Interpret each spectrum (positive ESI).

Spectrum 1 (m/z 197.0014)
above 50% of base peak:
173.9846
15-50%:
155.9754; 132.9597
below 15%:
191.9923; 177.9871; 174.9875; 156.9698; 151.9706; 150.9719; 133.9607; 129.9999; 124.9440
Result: Reads as inorganic or metal-containing ion. tR 212 s.

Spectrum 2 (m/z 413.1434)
above 50% of base peak:
281.0988 [C10H13N6O4+]; 136.0628 [C7H8N2O+•]
15-50%:
162.0428 [C8H6N2O2+•]
below 15%:
282.1034
Result: [M+H]+ of C15H20N6O8; best candidate, uncertain: N6-Threonylcarbamoyladenosine, CC(O)C(NC(=O)Nc1ncnc2c1ncn2C1OC(CO)C(O)C1O)C(=O)O. Class: Purine nucleosides. tR 216 s.
Chance of each structure for C15H20N6O8 [M+H]+: N6-Threonylcarbamoyladenosine, CC(O)C(NC(=O)Nc1ncnc2c1ncn2C1OC(CO)C(O)C1O)C(=O)O (0.53) | not listed (0.47)

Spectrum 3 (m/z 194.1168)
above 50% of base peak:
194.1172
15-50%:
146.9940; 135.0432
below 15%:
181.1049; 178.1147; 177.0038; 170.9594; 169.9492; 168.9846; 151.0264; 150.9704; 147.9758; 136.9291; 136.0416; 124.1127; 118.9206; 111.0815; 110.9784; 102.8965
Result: Best ion formula, uncertain: C11H16NO2+. This scan alone may not settle the call. tR 255 s.

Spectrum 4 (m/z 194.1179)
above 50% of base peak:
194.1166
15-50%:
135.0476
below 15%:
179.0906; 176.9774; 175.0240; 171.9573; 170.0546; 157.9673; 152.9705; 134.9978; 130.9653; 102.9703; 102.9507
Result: Best ion formula, uncertain: C11H16NO2+. This scan alone may not settle the call. tR 265 s.

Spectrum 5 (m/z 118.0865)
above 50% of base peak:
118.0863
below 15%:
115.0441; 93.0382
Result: Best ion formula, uncertain: C5H12NO2+. This scan alone may not settle the call. tR 271 s.

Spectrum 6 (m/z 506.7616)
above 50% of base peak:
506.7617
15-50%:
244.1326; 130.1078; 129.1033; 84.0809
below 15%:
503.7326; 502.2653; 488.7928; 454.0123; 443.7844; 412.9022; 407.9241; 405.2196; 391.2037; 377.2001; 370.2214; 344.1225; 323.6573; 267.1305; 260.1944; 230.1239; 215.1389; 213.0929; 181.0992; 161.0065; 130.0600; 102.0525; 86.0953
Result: Not annotated. tR 271 s.

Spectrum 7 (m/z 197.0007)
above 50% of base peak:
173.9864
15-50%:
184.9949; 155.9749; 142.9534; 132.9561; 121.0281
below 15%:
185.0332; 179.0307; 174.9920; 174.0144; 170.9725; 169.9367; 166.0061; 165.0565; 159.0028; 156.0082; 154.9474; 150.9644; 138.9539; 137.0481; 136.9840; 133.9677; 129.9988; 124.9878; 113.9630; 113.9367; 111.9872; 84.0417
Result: Best ion formula, uncertain: C7H5N2O3S+. This scan alone may not settle the call. Much of the strong signal is not assigned to this ion. tR 280 s.

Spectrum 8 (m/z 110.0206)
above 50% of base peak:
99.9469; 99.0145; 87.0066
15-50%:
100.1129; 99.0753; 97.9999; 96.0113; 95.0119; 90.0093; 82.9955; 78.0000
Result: Probably not a sample metabolite as such: magnesium adduct ion, MgC2H4N3O+. This scan alone may not settle the call. tR 281 s.

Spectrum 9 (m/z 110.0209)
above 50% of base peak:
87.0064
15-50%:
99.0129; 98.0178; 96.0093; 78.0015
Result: Probably not a sample metabolite as such: magnesium adduct ion, MgC2H4N3O+. This scan alone may not settle the call. tR 285 s.

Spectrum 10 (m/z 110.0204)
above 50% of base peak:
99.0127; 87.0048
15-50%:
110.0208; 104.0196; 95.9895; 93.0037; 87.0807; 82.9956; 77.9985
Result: Probably not a sample metabolite as such: magnesium adduct ion, MgC2H4N3O+. This scan alone may not settle the call. tR 287 s.

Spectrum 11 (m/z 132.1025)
above 50% of base peak:
86.0972 [C5H12N+ loss of CH2O2]
15-50%:
132.1008 [precursor]; 113.9657; 112.0330
below 15%:
129.0342; 98.9810; 91.0587; 90.9490; 87.0992; 85.0230; 80.0080
Result: C6H14NO2+; most likely C6H13NO2 as [M+H]+. No structure assigned. This scan alone may not settle the call. tR 290 s.
Chance of each structure for C6H13NO2 [M+H]+: Leucine, CC(C)CC(N)C(=O)O (0.44) | Isoleucine, CCC(C)C(N)C(=O)O (0.05) | not listed (0.51)

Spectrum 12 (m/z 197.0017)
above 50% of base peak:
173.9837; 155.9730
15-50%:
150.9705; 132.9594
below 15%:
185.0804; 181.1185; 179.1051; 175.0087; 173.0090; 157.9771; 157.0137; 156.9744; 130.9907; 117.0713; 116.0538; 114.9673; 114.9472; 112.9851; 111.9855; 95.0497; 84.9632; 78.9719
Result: Reads as inorganic or metal-containing ion. This scan alone may not settle the call. tR 293 s.

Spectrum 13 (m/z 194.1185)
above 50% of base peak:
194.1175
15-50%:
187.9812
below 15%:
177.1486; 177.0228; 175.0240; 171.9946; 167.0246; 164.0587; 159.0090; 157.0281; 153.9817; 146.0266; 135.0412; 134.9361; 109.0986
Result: Best ion formula, uncertain: C11H16NO2+. This scan alone may not settle the call. tR 298 s.

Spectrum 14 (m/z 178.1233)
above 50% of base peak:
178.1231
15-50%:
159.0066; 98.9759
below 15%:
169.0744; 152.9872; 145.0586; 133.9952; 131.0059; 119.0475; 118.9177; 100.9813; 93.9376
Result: Best ion formula, uncertain: C11H16NO+. This scan alone may not settle the call. tR 302 s.

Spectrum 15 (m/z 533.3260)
above 50% of base peak:
516.3013; 480.2812; 462.2685 [C26H40NO4S+ loss of H9NO3]
15-50%:
518.2221; 498.2896 [C26H44NO6S+ loss of H2O + NH3]; 481.2797; 337.2537; 148.0048 [C4H6NO3S+]; 126.0209 [C2H8NO3S+]
below 15%:
520.2645; 519.2269; 517.3008; 502.2570; 500.2476; 499.2475; 490.2479; 484.2614; 482.2797; 463.2703; 452.2709; 355.2653 [C21H39O2S+]; 338.2579; 319.2412; 309.2656; 181.1467; 161.1328 [C12H17+]; 159.1148; 125.0965 [C8H13O+]
Result: C26H49N2O7S+; most likely C26H45NO7S as [M+NH4]+. No structure assigned. Class: Steroids and steroid derivatives. tR 321 s.
Chance of each structure for C26H45NO7S [M+NH4]+: taurohyocholic acid, CC(CCC(=O)NCCS(=O)(=O)O)C1CCC2C3C(O)C(O)C4CC(O)CCC4(C)C3CCC12C (0.18) | CC(CCC(=O)NCCS(=O)(=O)O)C1CCC2C3(O)CCC4CC(O)CCC4(C)C3CC(O)C12C (0.05) | not listed (0.77)

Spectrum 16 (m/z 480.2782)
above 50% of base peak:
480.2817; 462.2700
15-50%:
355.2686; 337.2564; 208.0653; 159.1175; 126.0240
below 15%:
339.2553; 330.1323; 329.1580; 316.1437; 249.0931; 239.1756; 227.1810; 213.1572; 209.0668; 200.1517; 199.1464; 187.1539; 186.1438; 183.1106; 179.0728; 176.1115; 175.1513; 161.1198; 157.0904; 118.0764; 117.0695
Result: No confident match or formula. tR 322 s.

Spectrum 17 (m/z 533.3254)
above 50% of base peak:
480.2775 [C26H42NO5S+ loss of 2 H2O + NH3]
15-50%:
516.2936 [C26H46NO7S+ loss of NH3]; 481.2807; 462.2750; 337.2536; 148.0063 [C4H6NO3S+]
below 15%:
527.6633; 517.3152; 500.0393; 498.2837 [C26H44NO6S+ loss of H2O + NH3]; 484.2567; 476.5157; 464.4270; 463.2716 [C23H43O7S+ loss of C3H6N2]; 460.2779; 433.9055; 409.2299; 393.2210; 327.2754; 301.1343; 295.2049 [C13H31N2O3S+]; 241.1650; 224.1512; 216.9959; 175.1151 [C9H19OS+]; 169.1059; 157.1033 [C9H17S+]; 126.0206
Result: [M+NH4]+ of C26H45NO7S; a weak lead is Taurocholic acid, CC(CCC(=O)NCCS(=O)(=O)O)C1CCC2C3C(O)CC4CC(O)CCC4(C)C3CC(O)C12C or something close to it. Class: Steroids and steroid derivatives. tR 323 s.
Chance of each structure for C26H45NO7S [M+NH4]+: CC(CCC(=O)NCCS(=O)(=O)O)C1CCC2C3(O)CCC4CC(O)CCC4(C)C3CC(O)C12C (0.24) | taurohyocholic acid, CC(CCC(=O)NCCS(=O)(=O)O)C1CCC2C3C(O)C(O)C4CC(O)CCC4(C)C3CCC12C (0.06) | CC(CC(O)C(=O)NCCS(=O)(=O)O)C1CCC2C3C(O)CC4CC(O)CCC4(C)C3CCC12C (0.05) | Taurocholic acid, CC(CCC(=O)NCCS(=O)(=O)O)C1CCC2C3C(O)CC4CC(O)CCC4(C)C3CC(O)C12C (0.05) | not listed (0.60)

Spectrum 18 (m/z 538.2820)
above 50% of base peak:
538.2806 [precursor]; 148.0046 [C4H6NO3S+]
15-50%:
520.2715 [C26H43NNaO6S+ loss of H2O]; 502.2621
below 15%:
536.2365; 521.2764; 518.2242; 509.2450; 508.2563; 503.2632; 500.3049; 499.7603; 499.2535; 484.2476; 482.2720; 480.2780 [C26H42NO5S+ loss of H3NaO2]; 414.2666; 413.2622 [C24H38NaO4+]; 395.2540; 150.0005; 149.0088; 126.0224 [C2H8NO3S+]
Result: C26H45NNaO7S+; most likely C26H45NO7S as [M+Na]+. No structure assigned. Class: Steroids and steroid derivatives. tR 326 s.
Chance of each structure for C26H45NO7S [M+Na]+: taurohyocholic acid, CC(CCC(=O)NCCS(=O)(=O)O)C1CCC2C3C(O)C(O)C4CC(O)CCC4(C)C3CCC12C (0.30) | CC(CCC(=O)NCCS(=O)(=O)O)C1CCC2C3C(O)CC4CC(O)CCC4(C)C3C(O)CC12C (0.04) | CC(CCC(=O)NCCS(=O)(=O)O)C1CCC2C3CC(O)C4CC(O)CCC4(C)C3CC(O)C12C (0.04) | not listed (0.62)

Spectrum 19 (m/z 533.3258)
above 50% of base peak:
480.2778 [C26H42NO5S+ loss of 2 H2O + NH3]
15-50%:
516.3015; 498.2926; 481.2844 [C26H43NO5S+•]; 462.2616; 355.2646 [C21H39O2S+]; 337.2523; 148.0035; 126.0225 [C2H8NO3S+]
below 15%:
520.2635; 519.2288; 518.2320; 502.2603; 500.2957; 499.2879; 482.2743; 480.2253; 478.2571; 463.2693 [C23H43O7S+ loss of C3H6N2]; 413.2525; 373.2787; 327.2706 [C20H39OS+]; 319.2412; 211.1500 [C13H23S+]; 208.0602 [C10H10NO4+]; 175.1485 [C13H19+]; 159.1173 [C12H15+]; 135.1150
Result: [M+NH4]+ of C26H45NO7S; a weak lead is taurohyocholic acid, CC(CCC(=O)NCCS(=O)(=O)O)C1CCC2C3C(O)C(O)C4CC(O)CCC4(C)C3CCC12C or something close to it. Class: Steroids and steroid derivatives. tR 328 s.
Chance of each structure for C26H45NO7S [M+NH4]+: taurohyocholic acid, CC(CCC(=O)NCCS(=O)(=O)O)C1CCC2C3C(O)C(O)C4CC(O)CCC4(C)C3CCC12C (0.14) | not listed (0.86)

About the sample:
MS platform: maXis
Sample metadata: run type: pooled QC
Project: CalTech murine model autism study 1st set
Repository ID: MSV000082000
